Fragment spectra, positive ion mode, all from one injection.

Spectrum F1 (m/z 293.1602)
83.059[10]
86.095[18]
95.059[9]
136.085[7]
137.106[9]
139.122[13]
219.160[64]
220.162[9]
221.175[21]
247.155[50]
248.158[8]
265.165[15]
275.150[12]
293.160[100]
Small ions: 139.122 C8H15N2+, 137.106 C8H13N2+, 136.085 C7H10N3+, 95.059 C5H7N2+, 86.095 C5H12N+. Possible markers: 86.095 (leucine or isoleucine immonium). Retention time: 47 s.

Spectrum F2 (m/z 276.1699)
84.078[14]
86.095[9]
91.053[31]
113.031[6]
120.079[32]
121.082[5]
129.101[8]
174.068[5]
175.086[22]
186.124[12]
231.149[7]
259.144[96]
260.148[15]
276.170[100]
Small ions: 120.079 C8H10N+, 91.053 C7H7+. Possible markers: 120.079 (phenylalanine immonium), 91.053 (benzyl or tropylium). Retention time: 47 s.

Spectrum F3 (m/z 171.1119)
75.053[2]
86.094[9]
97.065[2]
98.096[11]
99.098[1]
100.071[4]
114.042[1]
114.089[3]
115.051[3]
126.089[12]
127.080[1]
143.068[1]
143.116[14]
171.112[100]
Composition C8H15N2O2+; not identified further. This scan alone may not settle the call. Retention time: 48 s.

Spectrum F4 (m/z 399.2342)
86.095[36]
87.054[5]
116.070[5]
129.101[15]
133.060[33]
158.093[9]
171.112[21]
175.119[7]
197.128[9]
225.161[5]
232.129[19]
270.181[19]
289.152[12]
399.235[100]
Small ions: 116.070 C5H10NO2+, 87.054 C3H7N2O+, 86.095 C5H12N+. Possible markers: 86.095 (leucine or isoleucine immonium). Ranked ion formulas (unconfirmed): C17H31N6O5+ (score 0.23, explains 93%). Retention time: 50 s.

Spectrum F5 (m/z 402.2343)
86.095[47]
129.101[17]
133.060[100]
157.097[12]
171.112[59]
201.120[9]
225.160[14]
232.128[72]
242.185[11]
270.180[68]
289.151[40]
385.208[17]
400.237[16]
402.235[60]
Small ions: 86.095 C5H12N+. Possible markers: 86.095 (leucine or isoleucine immonium). Ranked ion formulas (unconfirmed): C20H33N3NaO4+ (score 0.13, explains 90%). Retention time: 50 s.

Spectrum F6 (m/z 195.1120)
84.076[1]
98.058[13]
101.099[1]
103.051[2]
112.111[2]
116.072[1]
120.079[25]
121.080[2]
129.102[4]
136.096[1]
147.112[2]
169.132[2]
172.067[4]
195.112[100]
Composition C10H15N2O2+; not identified further. This scan alone may not settle the call. (p = 0.94). Retention time: 51 s.
Peak assignments: 195.112: C10H15N2O2+ (precursor) | 120.079: C8H10N+ (C2H5NO2 lost) | 112.111: C7H14N+ (C3HNO2 lost) | 98.058: C5H8NO+ (C5H7NO lost)

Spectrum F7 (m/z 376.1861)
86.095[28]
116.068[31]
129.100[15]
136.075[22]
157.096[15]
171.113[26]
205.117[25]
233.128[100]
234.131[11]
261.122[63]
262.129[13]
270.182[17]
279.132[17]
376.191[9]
Composition C19H26N3O5+; not identified further. (p = 0.99). Retention time: 52 s.
Peak assignments: 279.132: C14H19N2O4+ (C5H7NO lost) | 270.182: C18H24NO+ (CH2N2O4 lost) | 262.129: C14H18N2O3+• | 261.122: C14H17N2O3+ (C5H9NO2 lost) | 205.117: C8H17N2O4+ (C11H9NO lost) | 157.096: C7H13N2O2+ | 136.075: C8H10NO+ | 129.100: C6H13N2O+ | 86.095: C5H12N+

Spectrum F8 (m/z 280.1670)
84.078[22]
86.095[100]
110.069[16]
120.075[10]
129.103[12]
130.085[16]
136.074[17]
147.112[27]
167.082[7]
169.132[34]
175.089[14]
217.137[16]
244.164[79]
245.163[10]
Small ions: 86.095 C5H12N+. Possible markers: 86.095 (leucine or isoleucine immonium). Retention time: 52 s.

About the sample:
Sample origin: Escherichia coli
Acquired on: maXis 4G
Run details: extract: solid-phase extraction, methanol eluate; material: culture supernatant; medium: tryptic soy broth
Dataset: AMG Bloom Attack
Tags: bacteria, cultures, bloom
